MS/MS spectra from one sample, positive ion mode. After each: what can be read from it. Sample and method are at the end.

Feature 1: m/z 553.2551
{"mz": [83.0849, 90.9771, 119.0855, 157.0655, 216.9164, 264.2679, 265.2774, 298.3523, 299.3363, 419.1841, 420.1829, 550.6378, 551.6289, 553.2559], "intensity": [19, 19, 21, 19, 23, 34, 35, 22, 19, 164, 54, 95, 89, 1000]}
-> Small ions: 119.0855 C9H11+, 83.0849 C6H11+. tR 6.9 min.

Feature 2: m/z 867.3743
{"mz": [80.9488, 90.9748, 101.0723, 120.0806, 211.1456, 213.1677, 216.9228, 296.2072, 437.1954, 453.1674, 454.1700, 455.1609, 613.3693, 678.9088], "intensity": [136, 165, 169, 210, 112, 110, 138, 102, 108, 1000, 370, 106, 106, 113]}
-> Small ions: 120.0806 C8H10N+. Possible markers: 120.0806 (phenylalanine immonium). tR 5.5 min.

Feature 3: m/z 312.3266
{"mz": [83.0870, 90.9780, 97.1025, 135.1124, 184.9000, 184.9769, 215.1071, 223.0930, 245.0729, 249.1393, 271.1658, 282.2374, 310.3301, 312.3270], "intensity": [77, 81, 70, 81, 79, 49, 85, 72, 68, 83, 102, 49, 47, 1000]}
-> Ion formula probably C20H42NO+. This scan alone may not settle the call. tR 6.4 min.

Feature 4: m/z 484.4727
{"mz": [93.0695, 184.8846, 213.0596, 228.2318, 229.2322, 246.2390, 255.2319, 256.2654, 257.2630, 283.2639, 284.2704, 311.3023, 437.2681, 484.4718], "intensity": [104, 87, 88, 970, 173, 116, 302, 425, 81, 1000, 301, 94, 205, 742], "annotation": ["C7H9+", "", "", "C14H30NO+", "", "", "C16H31O2+", "", "", "C18H35O2+", "", "", "", "C30H62NO3+ (precursor)"]}
-> Ion formula probably C30H62NO3+. This scan alone may not settle the call. tR 6.6 min.

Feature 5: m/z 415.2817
{"mz": [95.0836, 105.0692, 135.1177, 147.1164, 161.1331, 187.1456, 247.1682, 275.1989, 357.2769, 358.2809, 395.2231, 397.2703, 413.2375, 415.2802], "intensity": [26, 19, 21, 31, 24, 20, 20, 25, 90, 38, 23, 20, 37, 1000], "annotation": ["", "C8H9+", "C10H15+", "C11H15+", "C12H17+", "", "", "", "", "", "", "C24H38NaO3+ loss of H2O", "", "C24H40NaO4+ (precursor)"]}
-> [M+Na]+ of C24H40O4; probably ChenoDeoxyCholic acid, CC(CCC(=O)O)C1CCC2C3C(O)CC4CC(O)CCC4(C)C3CCC12C or a near isomer. tR 5.8 min.
Possible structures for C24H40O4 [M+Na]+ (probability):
Deoxycholic acid, CC(CCC(=O)O)C1CCC2C3CCC4CC(O)CCC4(C)C3CC(O)C12C (0.30)
ChenoDeoxyCholic acid, CC(CCC(=O)O)C1CCC2C3C(O)CC4CC(O)CCC4(C)C3CCC12C (0.06)
CC(CCC(=O)O)C1CCC2C3CCC4CC(O)CCC4(C)C3C(O)CC12C (0.05)
Hyodeoxycholic acid, CC(CCC(=O)O)C1CCC2C3CC(O)C4CC(O)CCC4(C)C3CCC12C (0.03)
not listed (0.56)

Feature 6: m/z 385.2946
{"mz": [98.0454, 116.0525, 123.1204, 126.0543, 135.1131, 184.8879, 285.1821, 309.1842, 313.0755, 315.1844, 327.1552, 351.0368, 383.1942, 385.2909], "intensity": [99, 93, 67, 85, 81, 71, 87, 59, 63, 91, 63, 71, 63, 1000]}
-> Likely siloxane background ion. This scan alone may not settle the call. tR 6.7 min.

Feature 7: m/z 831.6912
{"mz": [158.9646, 184.0733, 200.9487, 212.9540, 216.9374, 226.9508, 288.9142, 352.9120, 362.9260, 420.8992, 421.9024, 430.9154, 675.0013, 829.6496], "intensity": [108, 1000, 46, 52, 73, 48, 61, 113, 72, 75, 70, 53, 55, 54], "annotation": ["", "C5H15NO4P+", "", "", "", "", "", "", "", "", "", "", "", ""]}
-> Ion formula probably C47H96N2O7P+. This scan alone may not settle the call. tR 6.3 min.

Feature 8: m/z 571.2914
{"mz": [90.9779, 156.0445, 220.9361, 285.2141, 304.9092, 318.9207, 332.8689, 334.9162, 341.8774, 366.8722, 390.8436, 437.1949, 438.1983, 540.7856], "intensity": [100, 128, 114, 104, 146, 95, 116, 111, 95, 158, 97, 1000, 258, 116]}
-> Ion formula probably C32H43O9+. Some main peaks are unassigned, so the spectrum may be mixed. tR 5.6 min.

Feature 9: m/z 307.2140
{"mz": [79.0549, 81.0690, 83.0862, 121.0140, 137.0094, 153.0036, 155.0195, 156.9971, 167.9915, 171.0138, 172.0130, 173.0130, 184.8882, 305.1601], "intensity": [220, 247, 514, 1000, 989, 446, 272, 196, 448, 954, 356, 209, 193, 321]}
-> Small ions: 83.0862 C6H11+, 81.0690 C6H9+, 79.0549 C6H7+. tR 6.8 min.

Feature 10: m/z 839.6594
{"mz": [86.0968, 184.0747, 226.9510, 362.9315, 430.9249, 649.0374, 654.6127, 656.5981, 657.6041, 778.6100, 780.5878, 781.5914, 782.6009, 839.6625], "intensity": [105, 549, 586, 157, 186, 95, 191, 814, 388, 116, 1000, 249, 153, 284], "annotation": ["C5H12N+", "C12H10NO+", "", "", "", "", "", "", "", "C44H86NNaO6P+ loss of C2H7NO", "C43H84NNaO7P+ loss of C3H9N", "", "C43H86NNaO7P+ loss of C3H7N", "C46H93N2NaO7P+ (precursor)"]}
-> Tentatively the lipid SM 41:1;O3 (C46H93N2O7P, [M+Na]+). tR 6.3 min.

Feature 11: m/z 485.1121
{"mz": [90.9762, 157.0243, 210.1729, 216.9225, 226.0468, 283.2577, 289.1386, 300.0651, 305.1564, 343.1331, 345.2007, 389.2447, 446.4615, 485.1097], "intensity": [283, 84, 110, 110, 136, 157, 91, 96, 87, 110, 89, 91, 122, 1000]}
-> Ion formula probably C23H21F3N2NaO3S+. Another ion of the same compound would help confirm this. tR 6.8 min.

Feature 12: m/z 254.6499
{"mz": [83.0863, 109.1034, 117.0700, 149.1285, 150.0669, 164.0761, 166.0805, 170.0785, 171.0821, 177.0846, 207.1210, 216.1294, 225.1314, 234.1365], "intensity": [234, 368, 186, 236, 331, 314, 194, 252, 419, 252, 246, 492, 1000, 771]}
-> No confident match or formula. tR 6.0 min.

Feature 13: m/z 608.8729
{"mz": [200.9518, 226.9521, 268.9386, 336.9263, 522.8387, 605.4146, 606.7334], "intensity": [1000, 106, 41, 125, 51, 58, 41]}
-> Likely inorganic or metal-containing ion. tR 6.8 min.

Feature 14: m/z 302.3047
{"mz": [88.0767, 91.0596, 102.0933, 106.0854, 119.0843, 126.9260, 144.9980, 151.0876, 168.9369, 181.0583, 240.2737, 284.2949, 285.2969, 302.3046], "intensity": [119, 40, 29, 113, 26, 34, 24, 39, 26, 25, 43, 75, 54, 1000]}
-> The ion is C18H40NO2+. tR 5.1 min.

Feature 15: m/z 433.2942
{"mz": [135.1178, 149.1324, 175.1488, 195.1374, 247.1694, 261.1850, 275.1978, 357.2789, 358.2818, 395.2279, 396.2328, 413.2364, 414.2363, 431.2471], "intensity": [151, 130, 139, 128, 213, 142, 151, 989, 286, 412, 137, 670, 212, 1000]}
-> Ion formula probably C24H42NaO5+. Another ion of the same compound would help confirm this. tR 5.9 min.

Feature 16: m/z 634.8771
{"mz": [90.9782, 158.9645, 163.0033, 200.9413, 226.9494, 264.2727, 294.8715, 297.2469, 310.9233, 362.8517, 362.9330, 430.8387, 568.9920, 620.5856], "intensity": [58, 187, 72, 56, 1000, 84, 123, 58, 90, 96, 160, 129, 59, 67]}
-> Likely inorganic or metal-containing ion. This scan alone may not settle the call. tR 6.8 min.

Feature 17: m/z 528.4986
{"mz": [90.9761, 120.9859, 184.8955, 207.0861, 226.9553, 260.1198, 283.2624, 284.2657, 297.2775, 312.3165, 346.7890, 399.2979, 445.7424, 525.8309], "intensity": [182, 55, 47, 63, 129, 48, 1000, 323, 73, 70, 53, 52, 49, 119], "annotation": ["", "", "", "", "", "", "C18H35O2+", "", "C19H37O2+", "", "", "", "", ""]}
-> Ion formula probably C32H66NO4+. Class: Fatty Acyls. tR 6.8 min.
Possible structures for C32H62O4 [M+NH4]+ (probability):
4-tetradecanoyloxybutyl tetradecanoate, CCCCCCCCCCCCCC(=O)OCCCCOC(=O)CCCCCCCCCCCCC (0.05)
ethyl 12-dodecanoyloxyoctadecanoate, CCCCCCCCCCCC(=O)OC(CCCCCC)CCCCCCCCCCC(=O)OCC (0.04)
diundecan-6-yl decanedioate, CCCCCC(CCCCC)OC(=O)CCCCCCCCC(=O)OC(CCCCC)CCCCC (0.03)
not listed (0.88)

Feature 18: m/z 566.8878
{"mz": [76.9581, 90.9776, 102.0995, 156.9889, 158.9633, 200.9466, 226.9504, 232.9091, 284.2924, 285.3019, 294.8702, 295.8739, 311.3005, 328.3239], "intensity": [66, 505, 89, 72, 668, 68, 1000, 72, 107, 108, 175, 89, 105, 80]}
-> Likely inorganic or metal-containing ion. tR 6.9 min.

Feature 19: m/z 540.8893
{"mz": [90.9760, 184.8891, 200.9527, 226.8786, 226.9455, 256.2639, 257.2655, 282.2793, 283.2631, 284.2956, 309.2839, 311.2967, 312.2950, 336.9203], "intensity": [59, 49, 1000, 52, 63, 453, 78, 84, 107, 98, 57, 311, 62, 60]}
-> Likely inorganic or metal-containing ion. This scan alone may not settle the call. tR 6.8 min.

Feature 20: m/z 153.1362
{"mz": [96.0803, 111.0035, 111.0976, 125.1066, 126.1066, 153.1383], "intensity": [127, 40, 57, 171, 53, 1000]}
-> Small ions: 125.1066 C7H13N2+. tR 6.7 min.

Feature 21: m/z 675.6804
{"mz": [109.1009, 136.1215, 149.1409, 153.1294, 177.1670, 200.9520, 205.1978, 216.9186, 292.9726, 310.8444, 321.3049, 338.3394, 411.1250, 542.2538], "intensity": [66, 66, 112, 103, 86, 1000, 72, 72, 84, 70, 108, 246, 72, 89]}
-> Small ions: 109.1009 C8H13+. tR 6.5 min.

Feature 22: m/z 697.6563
{"mz": [124.9326, 184.0773, 226.9532, 264.9223, 294.8564, 305.1360, 336.2039, 346.8965, 357.1581, 360.3236, 361.3261, 362.3307, 502.9768, 695.4825], "intensity": [45, 42, 122, 43, 53, 43, 49, 42, 47, 1000, 118, 101, 46, 45], "annotation": ["", "", "", "", "", "", "", "", "", "C22H43NNaO+", "", "C23H42N2O+•", "", ""]}
-> The ion is C44H86N2NaO2+. This scan alone may not settle the call. tR 6.5 min.

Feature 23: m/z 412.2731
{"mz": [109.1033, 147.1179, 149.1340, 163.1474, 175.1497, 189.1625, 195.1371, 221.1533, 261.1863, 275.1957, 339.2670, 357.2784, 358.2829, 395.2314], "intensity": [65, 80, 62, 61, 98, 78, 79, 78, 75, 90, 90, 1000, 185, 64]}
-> Small ions: 163.1474 C12H19+. tR 5.9 min.

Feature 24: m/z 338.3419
{"mz": [81.0696, 83.0866, 93.0691, 95.0861, 97.1015, 100.0746, 109.1012, 111.0796, 114.0927, 121.1013, 135.1173, 149.1331, 198.1839, 338.3424], "intensity": [915, 1000, 516, 811, 774, 435, 448, 295, 424, 581, 606, 328, 335, 444], "annotation": ["C6H9+", "", "C7H9+", "C7H11+", "C7H13+", "", "C8H13+", "C7H11O+", "", "C9H13+", "C10H15+", "C11H17+ loss of C11H27NO", "", "C22H44NO+ (precursor)"]}
-> The ion is C22H44NO+. Class: Fatty Acyls. tR 6.2 min.

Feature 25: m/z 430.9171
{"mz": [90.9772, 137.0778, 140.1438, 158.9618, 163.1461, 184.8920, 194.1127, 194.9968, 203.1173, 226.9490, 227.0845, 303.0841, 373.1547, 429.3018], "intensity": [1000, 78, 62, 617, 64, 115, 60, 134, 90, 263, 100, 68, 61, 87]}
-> Likely inorganic or metal-containing ion. This scan alone may not settle the call. tR 6.8 min.

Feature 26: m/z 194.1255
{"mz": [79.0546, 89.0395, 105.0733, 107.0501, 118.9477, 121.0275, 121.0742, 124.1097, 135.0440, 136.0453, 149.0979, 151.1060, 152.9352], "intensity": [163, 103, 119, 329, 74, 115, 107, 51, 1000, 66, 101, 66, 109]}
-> Not annotated. tR 5.7 min.

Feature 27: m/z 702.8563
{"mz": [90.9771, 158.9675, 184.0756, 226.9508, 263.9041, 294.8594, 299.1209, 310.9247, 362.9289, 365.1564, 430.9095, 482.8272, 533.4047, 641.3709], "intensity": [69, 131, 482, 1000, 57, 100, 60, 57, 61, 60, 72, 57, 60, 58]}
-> Probably not a sample metabolite as such: salt cluster ion, C7H14O21P2Na9+. This scan alone may not settle the call. tR 6.6 min.

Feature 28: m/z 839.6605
{"mz": [86.0971, 184.0742, 226.9519, 362.9258, 430.9175, 654.6160, 656.5942, 657.6006, 658.6071, 780.5867, 781.5883, 782.5905, 837.6807, 839.6646], "intensity": [131, 909, 451, 200, 125, 187, 847, 435, 114, 1000, 476, 192, 129, 510], "annotation": ["C5H12N+", "", "", "", "", "", "", "", "", "C43H84NNaO7P+ loss of C3H9N", "", "", "", "C46H93N2NaO7P+ (precursor)"]}
-> Ion formula probably C46H93N2NaO7P+. tR 6.7 min.

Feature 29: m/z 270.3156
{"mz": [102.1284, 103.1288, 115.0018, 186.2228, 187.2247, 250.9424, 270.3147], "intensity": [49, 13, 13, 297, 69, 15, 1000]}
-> The ion is C18H40N+. This scan alone may not settle the call. tR 5.4 min.

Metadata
Instrument: maXis
Study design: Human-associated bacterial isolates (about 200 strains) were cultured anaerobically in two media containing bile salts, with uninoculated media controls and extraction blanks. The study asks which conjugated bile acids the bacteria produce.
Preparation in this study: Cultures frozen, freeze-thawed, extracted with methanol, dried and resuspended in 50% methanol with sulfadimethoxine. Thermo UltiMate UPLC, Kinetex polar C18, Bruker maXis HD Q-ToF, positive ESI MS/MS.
Sample: strain: Propionibacterium acnes HL002PA3; medium: fecal culture medium with bile salts; extract: methanol; method: polar C18 reverse phase, positive ESI, maXis Q-ToF; run type: medium control; time: 72 h anaerobic incubation
Project: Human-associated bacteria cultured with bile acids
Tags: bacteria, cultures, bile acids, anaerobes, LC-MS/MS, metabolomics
